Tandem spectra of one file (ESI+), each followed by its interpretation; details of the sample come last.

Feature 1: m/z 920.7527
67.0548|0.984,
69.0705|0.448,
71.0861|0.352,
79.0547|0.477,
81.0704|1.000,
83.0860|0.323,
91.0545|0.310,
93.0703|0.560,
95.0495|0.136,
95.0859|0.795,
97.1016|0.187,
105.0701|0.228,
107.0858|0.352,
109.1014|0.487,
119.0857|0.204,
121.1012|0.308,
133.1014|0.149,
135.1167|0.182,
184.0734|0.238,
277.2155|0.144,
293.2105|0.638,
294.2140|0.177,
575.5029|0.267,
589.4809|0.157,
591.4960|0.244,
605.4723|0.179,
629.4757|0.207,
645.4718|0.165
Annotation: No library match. No confident formula. Low-mass fragments fit 135.1167 C10H15+, 133.1014 C10H13+, 121.1012 C9H13+, 119.0857 C9H11+, 109.1014 C8H13+, 107.0858 C8H11+, 105.0701 C8H9+, 97.1016 C7H13+, 95.0859 C7H11+, 95.0495 C6H7O+, 93.0703 C7H9+, 91.0545 C7H7+, 83.0860 C6H11+, 81.0704 C6H9+, 79.0547 C6H7+, 71.0861 C5H11+, 69.0705 C5H9+, 67.0548 C5H7+. Often a marker: 91.0545 (benzyl or tropylium); isomers are possible. Elutes at 280 s.

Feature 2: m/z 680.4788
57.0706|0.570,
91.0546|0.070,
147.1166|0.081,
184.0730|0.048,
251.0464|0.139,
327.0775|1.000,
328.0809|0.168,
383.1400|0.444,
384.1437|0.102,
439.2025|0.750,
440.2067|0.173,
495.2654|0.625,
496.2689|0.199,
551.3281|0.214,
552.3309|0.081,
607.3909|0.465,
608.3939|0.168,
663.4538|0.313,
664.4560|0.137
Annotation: Likely Tris(2,4-di-tert-butylphenyl)phosphate, CC(C)(C)c1ccc(OP(=O)(Oc2ccc(C(C)(C)C)cc2C(C)(C)C)Oc2ccc(C(C)(C)C)cc2C(C)(C)C)c(C(C)(C)C)c1 (C42H63O4P, [M+NH4]+). Likely class: Organic phosphoric acids and derivatives. Elutes at 279 s.
Structure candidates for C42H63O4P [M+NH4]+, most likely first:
Tris(2,4-di-tert-butylphenyl)phosphate, CC(C)(C)c1ccc(OP(=O)(Oc2ccc(C(C)(C)C)cc2C(C)(C)C)Oc2ccc(C(C)(C)C)cc2C(C)(C)C)c(C(C)(C)C)c1: 72%
something else: 28%
Peak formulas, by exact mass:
663.4538 C42H64O4P+ (NH3 lost)
607.3909 C38H56O4P+ (C4H11N lost)
551.3281 C34H48O4P+
495.2654 C30H40O4P+
327.0775 C18H16O4P+
251.0464 C12H12O4P+
147.1166 C11H15+
91.0546 C7H7+
57.0706 C4H9+ (*C(C)(C)C)

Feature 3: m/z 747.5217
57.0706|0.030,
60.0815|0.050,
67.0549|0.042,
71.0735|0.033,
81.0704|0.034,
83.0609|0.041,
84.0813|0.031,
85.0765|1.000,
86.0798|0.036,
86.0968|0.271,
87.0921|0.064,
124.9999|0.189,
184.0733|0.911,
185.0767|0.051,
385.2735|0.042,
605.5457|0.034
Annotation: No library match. No confident formula. Low-mass fragments fit 87.0921 C4H11N2+, 86.0968 C5H12N+, 85.0765 C4H9N2+, 60.0815 C3H10N+. Elutes at 280 s.

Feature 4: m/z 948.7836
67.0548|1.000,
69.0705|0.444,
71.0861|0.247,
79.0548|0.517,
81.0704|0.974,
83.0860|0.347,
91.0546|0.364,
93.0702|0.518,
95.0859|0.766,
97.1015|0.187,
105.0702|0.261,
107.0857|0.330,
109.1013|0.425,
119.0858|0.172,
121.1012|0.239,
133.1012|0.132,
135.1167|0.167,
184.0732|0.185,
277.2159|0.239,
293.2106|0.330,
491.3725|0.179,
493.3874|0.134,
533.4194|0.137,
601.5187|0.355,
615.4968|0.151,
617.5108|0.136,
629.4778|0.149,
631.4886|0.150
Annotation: Best ion formula, uncertain: C57H106NO9+. This ion alone may not settle the call. Elutes at 278 s.
Peak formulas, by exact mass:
601.5187 C39H69O4+
533.4194 C33H57O5+
491.3725 C30H51O5+
293.2106 C18H29O3+
277.2159 C18H29O2+
135.1167 C10H15+
133.1012 C10H13+
121.1012 C9H13+
119.0858 C9H11+
109.1013 C8H13+
107.0857 C8H11+
105.0702 C8H9+
97.1015 C7H13+
95.0859 C7H11+
93.0702 C7H9+
91.0546 C7H7+
83.0860 C6H11+
81.0704 C6H9+
79.0548 C6H7+
71.0861 C5H11+
69.0705 C5H9+
67.0548 C5H7+

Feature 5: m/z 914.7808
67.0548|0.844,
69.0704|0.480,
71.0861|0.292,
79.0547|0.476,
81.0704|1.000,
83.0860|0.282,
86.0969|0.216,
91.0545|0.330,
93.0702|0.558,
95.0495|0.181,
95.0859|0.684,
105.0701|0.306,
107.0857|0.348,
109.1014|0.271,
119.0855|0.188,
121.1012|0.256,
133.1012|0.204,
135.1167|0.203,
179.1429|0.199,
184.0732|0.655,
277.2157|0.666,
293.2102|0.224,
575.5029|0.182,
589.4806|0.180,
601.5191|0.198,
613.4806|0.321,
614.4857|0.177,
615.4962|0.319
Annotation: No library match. No confident formula. Low-mass fragments fit 135.1167 C10H15+, 133.1012 C10H13+, 121.1012 C9H13+, 119.0855 C9H11+, 109.1014 C8H13+, 107.0857 C8H11+, 105.0701 C8H9+, 95.0859 C7H11+, 95.0495 C6H7O+, 93.0702 C7H9+, 91.0545 C7H7+, 86.0969 C5H12N+, 83.0860 C6H11+, 81.0704 C6H9+, 79.0547 C6H7+, 71.0861 C5H11+, 69.0704 C5H9+, 67.0548 C5H7+. Often a marker: 91.0545 (benzyl or tropylium); isomers are possible. Elutes at 277 s.

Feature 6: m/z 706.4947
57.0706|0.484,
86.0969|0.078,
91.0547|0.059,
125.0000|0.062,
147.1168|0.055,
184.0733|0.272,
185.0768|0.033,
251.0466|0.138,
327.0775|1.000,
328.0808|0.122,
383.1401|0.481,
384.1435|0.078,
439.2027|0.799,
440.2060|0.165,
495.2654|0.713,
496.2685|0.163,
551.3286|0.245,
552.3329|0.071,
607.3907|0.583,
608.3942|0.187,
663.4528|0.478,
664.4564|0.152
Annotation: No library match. No confident formula. Low-mass fragments fit 147.1168 C11H15+, 91.0547 C7H7+, 86.0969 C5H12N+, 57.0706 C4H9+. Elutes at 279 s.

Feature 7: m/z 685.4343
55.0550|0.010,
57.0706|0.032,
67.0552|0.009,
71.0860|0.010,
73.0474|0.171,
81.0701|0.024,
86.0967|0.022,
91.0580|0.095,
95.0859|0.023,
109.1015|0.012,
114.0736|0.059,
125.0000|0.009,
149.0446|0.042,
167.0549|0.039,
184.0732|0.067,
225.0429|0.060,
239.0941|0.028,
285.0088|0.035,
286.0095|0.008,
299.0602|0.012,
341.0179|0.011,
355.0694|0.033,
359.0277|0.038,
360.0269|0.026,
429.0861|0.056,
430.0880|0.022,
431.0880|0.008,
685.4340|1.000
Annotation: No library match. No confident formula. Low-mass fragments fit 109.1015 C8H13+, 95.0859 C7H11+, 86.0967 C5H12N+, 81.0701 C6H9+, 71.0860 C5H11+, 57.0706 C4H9+, 55.0550 C4H7+. Elutes at 279 s.

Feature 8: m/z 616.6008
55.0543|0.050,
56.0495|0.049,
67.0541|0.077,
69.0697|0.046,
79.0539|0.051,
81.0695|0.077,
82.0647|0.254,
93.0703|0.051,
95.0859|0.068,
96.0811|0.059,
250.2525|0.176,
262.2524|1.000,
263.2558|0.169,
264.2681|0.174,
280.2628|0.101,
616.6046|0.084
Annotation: Ion formula C41H78NO2+; adduct and structure open. Elutes at 277 s.

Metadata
Species: Mus musculus
Acquired on: Q Exactive
Extract: methanol-water (1:1)
Method: C8 column, positive mode, Q Exactive
Latitude and longitude as deposited: 35.19 N, 97.44 W
Material: heart slices
Treatment: vehicle
Data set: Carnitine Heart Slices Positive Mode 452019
